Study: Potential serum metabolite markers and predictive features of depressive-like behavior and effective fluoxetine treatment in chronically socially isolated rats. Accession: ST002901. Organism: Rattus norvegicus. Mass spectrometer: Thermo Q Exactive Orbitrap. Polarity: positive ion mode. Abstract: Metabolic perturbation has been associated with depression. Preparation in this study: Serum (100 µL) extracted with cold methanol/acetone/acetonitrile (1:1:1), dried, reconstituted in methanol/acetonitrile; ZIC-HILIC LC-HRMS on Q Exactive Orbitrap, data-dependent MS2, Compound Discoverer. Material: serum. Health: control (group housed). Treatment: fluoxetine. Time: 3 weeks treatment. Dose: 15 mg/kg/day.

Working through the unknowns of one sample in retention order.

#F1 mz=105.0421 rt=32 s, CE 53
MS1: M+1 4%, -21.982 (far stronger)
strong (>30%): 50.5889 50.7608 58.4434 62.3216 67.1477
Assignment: Ion formula C4H6N2Na+; adduct and structure open. This ion alone may not settle the call. Some main peaks are unassigned, so the spectrum may be mixed.

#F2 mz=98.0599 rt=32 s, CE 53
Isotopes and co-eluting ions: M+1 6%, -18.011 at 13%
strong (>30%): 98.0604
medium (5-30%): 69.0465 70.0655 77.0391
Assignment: Ion formula C5H8NO+; adduct and structure open.

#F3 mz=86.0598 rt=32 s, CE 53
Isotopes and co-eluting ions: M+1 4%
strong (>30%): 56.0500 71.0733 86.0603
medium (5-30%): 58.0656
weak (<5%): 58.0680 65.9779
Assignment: Ion C4H8NO+, likely [M+H]+ of C4H7NO; structure open.

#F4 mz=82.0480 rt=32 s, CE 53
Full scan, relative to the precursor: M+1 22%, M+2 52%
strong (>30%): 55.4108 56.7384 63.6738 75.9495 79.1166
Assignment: Ion formula C4H5N2+; adduct and structure open. The selected precursor is its M+1 isotope peak.

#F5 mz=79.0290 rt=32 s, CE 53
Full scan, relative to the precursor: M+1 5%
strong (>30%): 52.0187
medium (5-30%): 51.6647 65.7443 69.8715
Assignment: Ion C4H3N2+, likely [M+H]+ of C4H2N2; structure open. A better scan would help confirm this. (p = 0.78).
Peaks:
- 52.0187: C3H2N+ (HCN lost)

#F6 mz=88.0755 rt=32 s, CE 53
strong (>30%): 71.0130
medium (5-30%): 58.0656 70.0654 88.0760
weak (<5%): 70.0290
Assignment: Ion formula C4H10NO+; adduct and structure open. Some main peaks are unassigned, so the spectrum may be mixed. The spectrum may be mixed.

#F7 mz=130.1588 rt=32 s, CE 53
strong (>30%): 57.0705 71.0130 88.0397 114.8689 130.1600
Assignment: Ion formula C8H20N+; adduct and structure open. Some main peaks are unassigned, so the spectrum may be mixed. The spectrum may be mixed.

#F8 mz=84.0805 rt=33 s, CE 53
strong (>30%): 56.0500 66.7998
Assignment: Ion formula C5H10N+; adduct and structure open. A better scan would help confirm this. (p = 0.98) The spectrum may be mixed.
Possible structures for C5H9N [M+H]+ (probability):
- Pentanenitrile, CCCCC#N, p=0.13
- 2-Methylbutyronitrile, CCC(C)C#N, p=0.04
- not listed, p=0.83
Peaks:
- 56.0500: C3H6N+ (C2H4 lost)

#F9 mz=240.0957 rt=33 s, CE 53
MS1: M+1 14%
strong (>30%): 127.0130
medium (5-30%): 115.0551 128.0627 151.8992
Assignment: Ion formula C13H17ClNO+; adduct and structure open. The selected precursor is its M+2 isotope peak.

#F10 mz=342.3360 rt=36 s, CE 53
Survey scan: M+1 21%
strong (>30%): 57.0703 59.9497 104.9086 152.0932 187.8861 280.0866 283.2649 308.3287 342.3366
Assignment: Ion formula C21H44NO2+; adduct and structure open.

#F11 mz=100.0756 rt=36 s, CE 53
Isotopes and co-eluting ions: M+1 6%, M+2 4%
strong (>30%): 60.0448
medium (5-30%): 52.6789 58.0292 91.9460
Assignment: Ion formula C5H10NO+; adduct and structure open. (p = 1.00).
Peaks:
- 60.0448: C2H6NO+ (C3H4 lost)
- 58.0292: C2H4NO+ (C3H6 lost)

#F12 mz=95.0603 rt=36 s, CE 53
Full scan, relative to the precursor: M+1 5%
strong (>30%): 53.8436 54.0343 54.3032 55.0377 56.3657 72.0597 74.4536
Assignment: Tentative composition C5H7N2+. Some main peaks are unassigned, so the spectrum may be mixed.

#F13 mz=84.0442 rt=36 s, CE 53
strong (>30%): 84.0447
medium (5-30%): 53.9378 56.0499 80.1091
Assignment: Ion C4H6NO+, likely [M+H]+ of C4H5NO; structure open. The spectrum may be mixed.

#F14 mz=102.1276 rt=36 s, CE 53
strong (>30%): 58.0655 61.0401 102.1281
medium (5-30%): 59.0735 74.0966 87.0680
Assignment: Ion C6H16N+, likely [M+H]+ of C6H15N; structure open. The spectrum may be mixed.

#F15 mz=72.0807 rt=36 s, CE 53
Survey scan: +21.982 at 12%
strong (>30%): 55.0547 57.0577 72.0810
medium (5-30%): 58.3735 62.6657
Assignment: Ion C4H10N+, likely [M+H]+ of C4H9N; structure open. A better scan would help confirm this. (p = 0.80).
Peaks:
- 72.0810: precursor
- 55.0547: C4H7+ (NH3 lost)

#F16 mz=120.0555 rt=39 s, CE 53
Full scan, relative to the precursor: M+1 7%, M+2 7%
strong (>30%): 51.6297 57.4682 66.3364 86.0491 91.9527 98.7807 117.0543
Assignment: Tentative composition C6H6N3+. Some main peaks are unassigned, so the spectrum may be mixed.

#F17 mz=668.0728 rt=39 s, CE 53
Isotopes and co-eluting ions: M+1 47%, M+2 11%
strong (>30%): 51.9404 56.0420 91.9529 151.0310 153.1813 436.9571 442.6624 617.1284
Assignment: Likely inorganic or metal-containing ion. A better scan would help confirm this. (p = 0.78)

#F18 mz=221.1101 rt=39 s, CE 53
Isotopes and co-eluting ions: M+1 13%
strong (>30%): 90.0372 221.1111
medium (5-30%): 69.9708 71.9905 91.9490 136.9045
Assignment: [M+H]+ of C12H16N2S, probably Xylazine, Cc1cccc(C)c1NC1=NCCCS1. Class: Benzene and substituted derivatives. (p = 0.71).
Possible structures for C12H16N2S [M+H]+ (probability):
- Xylazine, Cc1cccc(C)c1NC1=NCCCS1, p=0.71
- N-(2,5-dimethylphenyl)-5,6-dihydro-4H-1,3-thiazin-2-amine, Cc1ccc(C)c(NC2=NCCCS2)c1, p=0.03
- not listed, p=0.26
Peaks:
- 221.1111: precursor
- 90.0372: C3H8NS+
- 71.9905: C2H2NS+

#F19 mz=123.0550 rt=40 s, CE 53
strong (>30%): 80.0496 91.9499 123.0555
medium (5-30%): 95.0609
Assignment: Ion C6H7N2O+, likely [M+H]+ of C6H6N2O; structure open. (p = 0.79) The spectrum may be mixed.
Possible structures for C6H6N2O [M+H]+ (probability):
- Isonicotinamide, NC(=O)c1ccncc1, p=0.13
- Nicotinamide, NC(=O)c1cccnc1, p=0.08
- 2,5-dihydro-1H-pyrrolo[3,4-c]pyrrol-3-one, O=C1NCc2c[nH]cc21, p=0.03
- 4,5-dihydro-1H-pyrrolo[3,4-b]pyrrol-6-one, O=C1NCc2cc[nH]c21, p=0.03
- not listed, p=0.73
Peaks:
- 123.0555: precursor
- 95.0609: C5H7N2+ (CO lost)
- 80.0496: C5H6N+ (HNCO lost)
